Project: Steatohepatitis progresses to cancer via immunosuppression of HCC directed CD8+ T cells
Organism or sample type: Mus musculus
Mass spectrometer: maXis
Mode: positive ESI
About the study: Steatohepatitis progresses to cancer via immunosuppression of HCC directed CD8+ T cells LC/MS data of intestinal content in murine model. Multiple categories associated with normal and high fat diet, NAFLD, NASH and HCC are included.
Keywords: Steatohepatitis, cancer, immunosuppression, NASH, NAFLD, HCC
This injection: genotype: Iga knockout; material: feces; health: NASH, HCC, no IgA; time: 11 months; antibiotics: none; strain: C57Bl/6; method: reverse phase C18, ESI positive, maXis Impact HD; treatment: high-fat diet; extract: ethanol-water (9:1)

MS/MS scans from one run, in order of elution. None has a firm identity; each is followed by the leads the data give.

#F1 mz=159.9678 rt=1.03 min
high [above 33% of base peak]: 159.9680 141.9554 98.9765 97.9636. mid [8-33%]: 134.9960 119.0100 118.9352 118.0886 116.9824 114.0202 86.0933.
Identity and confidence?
Likely inorganic or metal-containing ion. Confidence 0.80.

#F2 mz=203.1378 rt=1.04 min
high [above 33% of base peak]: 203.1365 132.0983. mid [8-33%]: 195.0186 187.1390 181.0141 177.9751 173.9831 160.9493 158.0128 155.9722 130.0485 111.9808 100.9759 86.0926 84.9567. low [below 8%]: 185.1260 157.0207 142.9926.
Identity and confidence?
Ion formula C9H19N2O3+; adduct and structure open. This scan alone may not settle the call. Much of the strong signal is not assigned to this ion.

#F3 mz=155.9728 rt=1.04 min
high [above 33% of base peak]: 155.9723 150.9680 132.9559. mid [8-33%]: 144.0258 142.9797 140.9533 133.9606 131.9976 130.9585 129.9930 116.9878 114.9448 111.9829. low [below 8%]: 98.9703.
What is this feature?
Likely inorganic or metal-containing ion. Confidence 0.80.

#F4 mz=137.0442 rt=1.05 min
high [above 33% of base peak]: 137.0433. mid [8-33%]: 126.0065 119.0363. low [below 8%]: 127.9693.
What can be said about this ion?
C4H9O5+; most likely C4H8O5 as [M+H]+. No structure assigned.

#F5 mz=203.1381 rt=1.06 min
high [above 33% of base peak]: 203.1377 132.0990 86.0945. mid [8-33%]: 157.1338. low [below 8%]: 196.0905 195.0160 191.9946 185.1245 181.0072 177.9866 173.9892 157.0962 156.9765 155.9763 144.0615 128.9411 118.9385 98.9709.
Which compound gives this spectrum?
C9H19N2O3+; most likely C9H18N2O3 as [M+H]+. No structure assigned.

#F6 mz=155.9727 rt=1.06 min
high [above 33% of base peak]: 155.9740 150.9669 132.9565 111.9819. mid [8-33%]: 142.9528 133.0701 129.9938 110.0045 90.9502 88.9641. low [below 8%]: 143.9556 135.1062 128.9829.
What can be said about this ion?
Likely inorganic or metal-containing ion. Confidence 0.80.

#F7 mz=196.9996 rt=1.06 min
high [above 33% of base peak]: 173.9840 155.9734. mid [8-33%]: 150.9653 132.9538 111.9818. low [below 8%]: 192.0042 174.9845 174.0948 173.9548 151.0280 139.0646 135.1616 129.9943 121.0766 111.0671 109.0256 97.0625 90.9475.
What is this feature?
Likely inorganic or metal-containing ion. Confidence 0.80.

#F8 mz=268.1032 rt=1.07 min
high [above 33% of base peak]: 268.1046 [C10H14N5O4+ (precursor)] 152.0538 136.0595 [C4H10NO4+]. mid [8-33%]: 232.0634 230.0704 219.1133 182.0766 174.1207 164.1495 156.0965 153.0584 137.0436 135.0272 121.0303 120.0779 112.0261 [C4H4N2O2+•] 103.0514 85.0986.
Best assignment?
C10H14N5O4+; most likely C10H13N5O4 as [M+H]+. No structure assigned. This scan alone may not settle the call. Confidence 0.82.
Candidates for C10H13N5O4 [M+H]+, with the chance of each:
  2'-Deoxyguanosine, N=c1nc(O)c2ncn(C3CC(O)C(CO)O3)c2[nH]1, p=23%
  Nc1nc(=O)c2ncn(C3OC(CO)CC3O)c2[nH]1, p=12%
  Oxetanocin G, N=c1nc(O)c2ncn(C3OC(CO)C3CO)c2[nH]1, p=8%
  other, p=57%

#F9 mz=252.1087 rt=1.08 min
high [above 33% of base peak]: 136.0603 [C5H6N5+]. mid [8-33%]: 252.1093 [C10H14N5O3+ (precursor)] 137.0438 [C5H5N4O+]. low [below 8%]: 228.9495 226.0980 210.9328 200.1134 198.9330 195.1101 191.0212 188.9249 181.0211 166.0839 152.0470 146.0569 134.9919 93.0128 86.0933.
What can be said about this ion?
[M+H]+ of C10H13N5O3; best candidate, uncertain: cordycepin, Nc1ncnc2c1ncn2C1OC(CO)CC1O. Confidence 0.58.
Candidates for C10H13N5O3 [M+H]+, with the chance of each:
  cordycepin, Nc1ncnc2c1ncn2C1OC(CO)CC1O, p=58%
  other, p=42%

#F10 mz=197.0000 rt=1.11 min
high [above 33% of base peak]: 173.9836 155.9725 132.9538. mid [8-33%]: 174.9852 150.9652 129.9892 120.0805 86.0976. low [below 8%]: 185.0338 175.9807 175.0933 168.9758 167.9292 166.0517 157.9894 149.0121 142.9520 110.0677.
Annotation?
Likely inorganic or metal-containing ion. Confidence 0.80.

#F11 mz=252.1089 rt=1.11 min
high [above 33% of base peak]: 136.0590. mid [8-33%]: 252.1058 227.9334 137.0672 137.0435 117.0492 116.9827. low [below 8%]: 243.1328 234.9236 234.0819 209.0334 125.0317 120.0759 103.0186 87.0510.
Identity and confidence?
C10H14N5O3+; most likely C10H13N5O3 as [M+H]+. No structure assigned.

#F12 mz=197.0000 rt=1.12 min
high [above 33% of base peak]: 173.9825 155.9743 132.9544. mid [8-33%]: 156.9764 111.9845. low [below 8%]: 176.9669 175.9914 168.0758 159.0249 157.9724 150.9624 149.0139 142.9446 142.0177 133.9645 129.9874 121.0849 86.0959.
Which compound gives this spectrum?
Likely inorganic or metal-containing ion. Confidence 0.80.

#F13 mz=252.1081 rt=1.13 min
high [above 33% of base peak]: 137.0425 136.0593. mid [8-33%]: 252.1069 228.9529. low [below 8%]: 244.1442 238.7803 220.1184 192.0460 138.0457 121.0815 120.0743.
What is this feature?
Ion formula C10H14N5O3+; adduct and structure open. This scan alone may not settle the call.

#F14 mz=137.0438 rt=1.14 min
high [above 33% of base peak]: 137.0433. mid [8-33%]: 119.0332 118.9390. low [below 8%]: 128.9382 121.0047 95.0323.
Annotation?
Best ion formula, uncertain: C4H9O5+.

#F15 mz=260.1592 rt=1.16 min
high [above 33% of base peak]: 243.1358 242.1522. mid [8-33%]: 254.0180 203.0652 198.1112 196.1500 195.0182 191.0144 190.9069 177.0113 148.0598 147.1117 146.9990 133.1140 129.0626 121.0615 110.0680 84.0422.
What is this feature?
Low-mass fragments fit 147.1117 C6H15N2O2+.

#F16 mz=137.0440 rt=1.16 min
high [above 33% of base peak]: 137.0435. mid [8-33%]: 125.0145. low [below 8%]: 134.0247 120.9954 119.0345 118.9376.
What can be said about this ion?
Best ion formula, uncertain: C4H9O5+.

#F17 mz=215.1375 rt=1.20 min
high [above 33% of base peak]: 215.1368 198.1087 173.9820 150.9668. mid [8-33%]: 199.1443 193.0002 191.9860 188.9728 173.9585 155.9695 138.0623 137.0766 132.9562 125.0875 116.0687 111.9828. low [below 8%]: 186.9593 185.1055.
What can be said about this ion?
Ion formula C10H19N2O3+; adduct and structure open. This scan alone may not settle the call. Much of the strong signal is not assigned to this ion.

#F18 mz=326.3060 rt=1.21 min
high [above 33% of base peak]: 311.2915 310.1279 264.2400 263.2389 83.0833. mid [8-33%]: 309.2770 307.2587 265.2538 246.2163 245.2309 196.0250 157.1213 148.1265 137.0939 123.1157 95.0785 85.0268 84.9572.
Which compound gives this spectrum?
Ion formula C20H40NO2+; adduct and structure open. This scan alone may not settle the call.

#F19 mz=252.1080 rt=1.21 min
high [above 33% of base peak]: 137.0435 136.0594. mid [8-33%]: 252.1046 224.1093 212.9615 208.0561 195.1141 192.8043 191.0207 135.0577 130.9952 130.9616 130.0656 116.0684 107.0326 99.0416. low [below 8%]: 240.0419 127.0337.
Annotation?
Ion formula C10H14N5O3+; adduct and structure open. This scan alone may not settle the call.

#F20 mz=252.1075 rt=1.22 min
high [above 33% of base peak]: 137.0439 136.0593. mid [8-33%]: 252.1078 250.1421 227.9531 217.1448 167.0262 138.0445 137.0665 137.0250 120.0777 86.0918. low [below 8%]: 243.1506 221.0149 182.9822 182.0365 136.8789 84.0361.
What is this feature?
Best ion formula, uncertain: C10H14N5O3+. This scan alone may not settle the call.

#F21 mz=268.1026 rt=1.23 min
high [above 33% of base peak]: 152.0546 [C5H6N5O+]. mid [8-33%]: 251.9834 177.0020 153.0601 99.0420. low [below 8%]: 255.0641 247.1392 225.0164 222.1188 195.0147 189.1279 157.9653 143.0849 120.0759 [C3H10N3O2+] 117.0483 95.0825 86.0924 81.0665.
What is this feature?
Best ion formula, uncertain: C10H14N5O4+. Confidence 0.68.
Candidates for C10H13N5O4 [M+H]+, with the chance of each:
  2'-Deoxyguanosine, N=c1nc(O)c2ncn(C3CC(O)C(CO)O3)c2[nH]1, p=10%
  other, p=90%

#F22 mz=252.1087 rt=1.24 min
high [above 33% of base peak]: 252.1056 [C10H14N5O3+ (precursor)] 137.0439 [C5H5N4O+] 136.0600 [C5H6N5+]. mid [8-33%]: 237.1232 207.2085 127.0854 [C6H11N2O+]. low [below 8%]: 223.1031 218.0343 209.0377 208.0644 205.0372 194.1291 186.1352 164.1044 163.1477 162.9904 158.9798 134.0574.
What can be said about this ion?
Best ion formula, uncertain: C10H14N5O3+. Confidence 0.68.
Candidates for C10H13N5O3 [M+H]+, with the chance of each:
  cordycepin, Nc1ncnc2c1ncn2C1OC(CO)CC1O, p=26%
  5'-deoxyadenosine, CC1OC(n2cnc3c(N)ncnc32)C(O)C1O, p=7%
  Oxetanocin A, Nc1ncnc2c1ncn2C1OC(CO)C1CO, p=6%
  Nc1ncnc2c1ncn2C1OCC(CO)C1O, p=5%
  other, p=56%

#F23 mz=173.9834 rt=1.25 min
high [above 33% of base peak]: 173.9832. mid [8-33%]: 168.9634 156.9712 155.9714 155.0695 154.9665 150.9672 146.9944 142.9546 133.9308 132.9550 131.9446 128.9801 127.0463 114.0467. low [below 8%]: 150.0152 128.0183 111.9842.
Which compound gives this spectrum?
Likely inorganic or metal-containing ion. Confidence 0.65.

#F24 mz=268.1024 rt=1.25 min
high [above 33% of base peak]: 152.0563 [C5H6N5O+]. mid [8-33%]: 244.0221 221.1510 120.0781 112.0283. low [below 8%]: 260.0875 210.9153 194.0777 192.9683 187.9326 184.9594 175.1189 166.0866 153.0358 149.0129 137.1337 131.0020 101.0544.
Best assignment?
[M+H]+ of C10H13N5O4; best candidate, uncertain: 2'-Deoxyguanosine, N=c1nc(O)c2ncn(C3CC(O)C(CO)O3)c2[nH]1. Class: Purine nucleosides. This scan alone may not settle the call. Confidence 0.51.
Candidates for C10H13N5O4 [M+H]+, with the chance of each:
  2'-Deoxyguanosine, N=c1nc(O)c2ncn(C3CC(O)C(CO)O3)c2[nH]1, p=51%
  Nc1nc(=O)c2ncn(C3OC(CO)CC3O)c2[nH]1, p=3%
  other, p=46%

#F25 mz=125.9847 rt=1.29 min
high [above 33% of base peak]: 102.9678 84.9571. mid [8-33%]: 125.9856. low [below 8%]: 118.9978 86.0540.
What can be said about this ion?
Likely inorganic or metal-containing ion. Confidence 0.65.
